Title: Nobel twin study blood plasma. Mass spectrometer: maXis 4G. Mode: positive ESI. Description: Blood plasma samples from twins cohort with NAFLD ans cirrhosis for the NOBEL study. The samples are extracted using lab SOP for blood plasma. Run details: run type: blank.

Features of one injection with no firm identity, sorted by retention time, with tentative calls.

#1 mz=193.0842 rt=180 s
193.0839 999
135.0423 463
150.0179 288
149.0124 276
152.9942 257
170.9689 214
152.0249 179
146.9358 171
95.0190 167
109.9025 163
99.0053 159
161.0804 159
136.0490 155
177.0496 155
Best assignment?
Best ion formula, uncertain: C9H14NaO3+. Another ion of the same compound would help confirm this. Some main peaks are unassigned, so the spectrum may be mixed.

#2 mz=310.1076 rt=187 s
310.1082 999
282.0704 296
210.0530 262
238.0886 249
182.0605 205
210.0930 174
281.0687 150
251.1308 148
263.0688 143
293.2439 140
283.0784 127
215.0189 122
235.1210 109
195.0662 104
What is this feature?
Best ion formula, uncertain: C18H16NO4+.

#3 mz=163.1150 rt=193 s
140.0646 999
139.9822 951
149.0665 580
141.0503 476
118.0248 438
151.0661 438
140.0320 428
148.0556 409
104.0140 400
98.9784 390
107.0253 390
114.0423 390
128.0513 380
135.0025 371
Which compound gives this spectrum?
Unassigned.

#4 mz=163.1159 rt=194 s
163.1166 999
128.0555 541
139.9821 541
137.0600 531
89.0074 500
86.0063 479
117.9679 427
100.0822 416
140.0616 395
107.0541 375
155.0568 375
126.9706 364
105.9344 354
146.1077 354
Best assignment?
Mass differences fit C4H8 to 107.0541.

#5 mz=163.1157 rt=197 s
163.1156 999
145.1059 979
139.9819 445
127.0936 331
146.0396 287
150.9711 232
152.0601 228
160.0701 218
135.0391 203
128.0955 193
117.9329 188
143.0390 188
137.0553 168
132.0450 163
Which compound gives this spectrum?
Mass differences fit H2O to 145.1059, 2 H2O to 127.0936.

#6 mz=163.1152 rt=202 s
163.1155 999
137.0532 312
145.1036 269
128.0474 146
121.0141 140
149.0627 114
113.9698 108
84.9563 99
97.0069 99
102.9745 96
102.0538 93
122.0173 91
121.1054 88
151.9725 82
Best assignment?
Mass differences fit H2O to 145.1036, C2H2O to 121.1054.

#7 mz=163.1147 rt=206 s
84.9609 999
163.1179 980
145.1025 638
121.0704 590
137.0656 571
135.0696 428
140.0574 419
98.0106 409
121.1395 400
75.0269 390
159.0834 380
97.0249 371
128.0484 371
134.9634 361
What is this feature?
Unknown.

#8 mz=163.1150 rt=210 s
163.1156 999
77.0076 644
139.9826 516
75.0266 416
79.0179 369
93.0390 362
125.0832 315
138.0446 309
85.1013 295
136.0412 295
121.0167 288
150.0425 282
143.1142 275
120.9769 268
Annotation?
Best ion formula, uncertain: C8H19OS+. This spectrum alone may not be enough to confirm it. Some main peaks are unassigned, so the spectrum may be mixed.

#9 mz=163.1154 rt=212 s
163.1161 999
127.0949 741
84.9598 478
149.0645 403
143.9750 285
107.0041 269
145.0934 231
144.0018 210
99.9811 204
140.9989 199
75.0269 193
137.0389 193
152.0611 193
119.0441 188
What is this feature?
Mass differences fit 2 H2O to 127.0949.

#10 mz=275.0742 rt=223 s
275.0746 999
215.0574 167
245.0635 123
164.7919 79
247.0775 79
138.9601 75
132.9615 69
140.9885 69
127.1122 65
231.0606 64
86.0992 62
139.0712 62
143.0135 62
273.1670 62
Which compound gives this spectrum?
Mass differences fit CH2O to 245.0635.

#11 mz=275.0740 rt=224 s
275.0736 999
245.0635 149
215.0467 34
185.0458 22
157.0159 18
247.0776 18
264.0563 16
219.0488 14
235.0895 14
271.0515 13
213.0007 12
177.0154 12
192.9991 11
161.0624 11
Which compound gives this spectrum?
Best ion formula, uncertain: C9H16NaO8+. (p = 0.54).
Annotated peaks: 219.0488 C8H11O7+; 245.0635 C8H14NaO7+; 247.0776 C8H16NaO7+; 275.0736 precursor

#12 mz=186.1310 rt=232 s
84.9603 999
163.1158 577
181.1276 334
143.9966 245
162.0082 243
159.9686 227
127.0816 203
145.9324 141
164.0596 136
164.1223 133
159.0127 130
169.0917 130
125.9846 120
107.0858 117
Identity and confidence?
Not annotated.

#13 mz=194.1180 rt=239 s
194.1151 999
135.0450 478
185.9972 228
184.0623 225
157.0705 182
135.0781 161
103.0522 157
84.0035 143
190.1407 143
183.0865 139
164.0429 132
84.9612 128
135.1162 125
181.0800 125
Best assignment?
Mass differences fit C3H9N to 135.0450. Fragments with one fitting formula: 135.1162 C10H15+.

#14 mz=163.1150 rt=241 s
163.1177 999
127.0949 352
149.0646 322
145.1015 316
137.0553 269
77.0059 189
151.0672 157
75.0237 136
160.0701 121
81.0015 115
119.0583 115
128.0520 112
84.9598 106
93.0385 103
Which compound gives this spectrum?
Mass differences fit 2 H2O to 127.0949.

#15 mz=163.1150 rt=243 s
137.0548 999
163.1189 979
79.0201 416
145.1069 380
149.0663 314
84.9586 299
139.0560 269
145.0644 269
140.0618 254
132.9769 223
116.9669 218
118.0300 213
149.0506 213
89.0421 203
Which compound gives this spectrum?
No confident match or formula.
